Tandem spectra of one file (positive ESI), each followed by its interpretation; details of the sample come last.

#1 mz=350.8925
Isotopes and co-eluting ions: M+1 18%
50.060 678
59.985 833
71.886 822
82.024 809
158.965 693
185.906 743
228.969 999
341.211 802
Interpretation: Likely inorganic or metal-containing ion. RT 28.5 min. CE 23.

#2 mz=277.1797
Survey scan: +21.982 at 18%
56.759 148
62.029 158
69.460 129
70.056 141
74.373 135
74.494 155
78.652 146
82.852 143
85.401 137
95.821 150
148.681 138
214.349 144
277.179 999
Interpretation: Tentative composition C17H25O3+. A better scan would help confirm this. Some main peaks are unassigned, so the spectrum may be mixed. RT 28.6 min. CE 23.

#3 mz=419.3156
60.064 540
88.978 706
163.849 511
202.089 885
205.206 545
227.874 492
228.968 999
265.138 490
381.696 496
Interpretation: Tentative composition C26H43O4+. A better scan would help confirm this. Some main peaks are unassigned, so the spectrum may be mixed. The spectrum may be mixed. RT 28.5 min. CE 23.

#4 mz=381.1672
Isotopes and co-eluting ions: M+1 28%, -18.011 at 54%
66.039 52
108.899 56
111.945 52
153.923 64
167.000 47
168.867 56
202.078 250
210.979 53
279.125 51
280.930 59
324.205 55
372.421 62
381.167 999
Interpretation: Tentative composition C21H26NaO5+. Another ion of the same compound would help confirm this. RT 28.9 min. CE 23.

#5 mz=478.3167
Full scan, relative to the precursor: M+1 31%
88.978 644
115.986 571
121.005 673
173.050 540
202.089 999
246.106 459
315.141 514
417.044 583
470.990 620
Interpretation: Tentative composition C27H44NO6+. A better scan would help confirm this. Some main peaks are unassigned, so the spectrum may be mixed. RT 28.5 min. CE 23.

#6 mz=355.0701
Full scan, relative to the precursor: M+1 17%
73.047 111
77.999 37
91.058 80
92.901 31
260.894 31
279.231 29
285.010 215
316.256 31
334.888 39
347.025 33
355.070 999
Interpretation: Likely siloxane background ion. RT 28.7 min. CE 23.

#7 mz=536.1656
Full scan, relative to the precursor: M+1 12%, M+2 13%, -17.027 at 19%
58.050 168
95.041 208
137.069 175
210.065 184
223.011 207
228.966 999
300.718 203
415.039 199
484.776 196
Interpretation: Likely siloxane background ion. A better scan would help confirm this. RT 28.7 min. CE 23.

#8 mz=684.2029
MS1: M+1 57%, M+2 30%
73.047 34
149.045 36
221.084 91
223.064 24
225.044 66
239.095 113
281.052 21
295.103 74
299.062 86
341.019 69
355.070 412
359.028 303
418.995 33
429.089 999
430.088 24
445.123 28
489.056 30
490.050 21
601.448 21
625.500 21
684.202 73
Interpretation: Likely siloxane background ion. RT 28.7 min. CE 23.

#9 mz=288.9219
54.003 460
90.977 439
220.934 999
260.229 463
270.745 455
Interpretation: Likely inorganic or metal-containing ion. RT 28.8 min. CE 23.

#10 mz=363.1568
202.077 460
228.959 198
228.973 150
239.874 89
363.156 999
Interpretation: Tentative composition C21H24NaO4+. Another ion of the same compound would help confirm this. RT 28.8 min. CE 23.

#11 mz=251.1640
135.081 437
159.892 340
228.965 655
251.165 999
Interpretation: Tentative composition C15H23O3+. The spectrum may be mixed. RT 28.5 min. CE 23.

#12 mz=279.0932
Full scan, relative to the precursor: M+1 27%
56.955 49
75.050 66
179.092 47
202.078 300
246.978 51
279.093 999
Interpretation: Tentative composition C18H16OP+. RT 28.9 min. CE 23.

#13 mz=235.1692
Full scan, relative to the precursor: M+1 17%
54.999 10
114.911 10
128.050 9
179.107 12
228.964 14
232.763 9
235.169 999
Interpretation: Ion formula C15H23O2+; adduct and structure open. A better scan would help confirm this. RT 28.7 min. CE 23.

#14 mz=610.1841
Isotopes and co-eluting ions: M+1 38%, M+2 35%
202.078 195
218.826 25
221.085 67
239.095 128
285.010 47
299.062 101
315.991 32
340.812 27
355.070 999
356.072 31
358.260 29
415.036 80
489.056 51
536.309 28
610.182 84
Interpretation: Likely siloxane background ion. RT 28.9 min. CE 23.

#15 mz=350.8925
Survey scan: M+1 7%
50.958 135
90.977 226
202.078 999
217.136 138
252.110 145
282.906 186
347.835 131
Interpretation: Likely inorganic or metal-containing ion. A better scan would help confirm this. RT 28.9 min. CE 23.

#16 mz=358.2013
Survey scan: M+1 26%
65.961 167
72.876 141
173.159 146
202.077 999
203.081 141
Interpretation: Tentative composition C21H28NO4+. Another ion of the same compound would help confirm this. Some main peaks are unassigned, so the spectrum may be mixed. RT 28.8 min. CE 23.

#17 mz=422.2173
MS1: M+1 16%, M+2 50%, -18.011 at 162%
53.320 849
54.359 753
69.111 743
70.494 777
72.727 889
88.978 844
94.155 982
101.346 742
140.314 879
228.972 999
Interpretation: Tentative composition C22H32NO7+. A better scan would help confirm this. Some main peaks are unassigned, so the spectrum may be mixed. RT 28.4 min. CE 23.

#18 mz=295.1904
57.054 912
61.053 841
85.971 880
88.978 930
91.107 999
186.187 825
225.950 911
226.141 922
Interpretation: Tentative composition C17H27O4+. Another ion of the same compound would help confirm this. Some main peaks are unassigned, so the spectrum may be mixed. The spectrum may be mixed. RT 28.8 min. CE 23.

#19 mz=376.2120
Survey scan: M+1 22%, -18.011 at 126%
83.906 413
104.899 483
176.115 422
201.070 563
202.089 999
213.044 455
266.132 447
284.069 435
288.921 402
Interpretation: Tentative composition C21H30NO5+. Another ion of the same compound would help confirm this. Some main peaks are unassigned, so the spectrum may be mixed. RT 28.4 min. CE 23.

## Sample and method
Source: Homo sapiens
Instrument: Thermo Orbitrap Exploris 240
Run details: treatment: HCMV infection (TB40/E-GFP); material: cultured fibroblast cells; strain: HFF-hTERT fibroblasts; time: 24 hours post infection; chromatography: Reversed phase; Phenomenex Kinetex C18 (100 x 2.1mm,2.6um); sample source: Primary human fibroblast cells (HFF)
Data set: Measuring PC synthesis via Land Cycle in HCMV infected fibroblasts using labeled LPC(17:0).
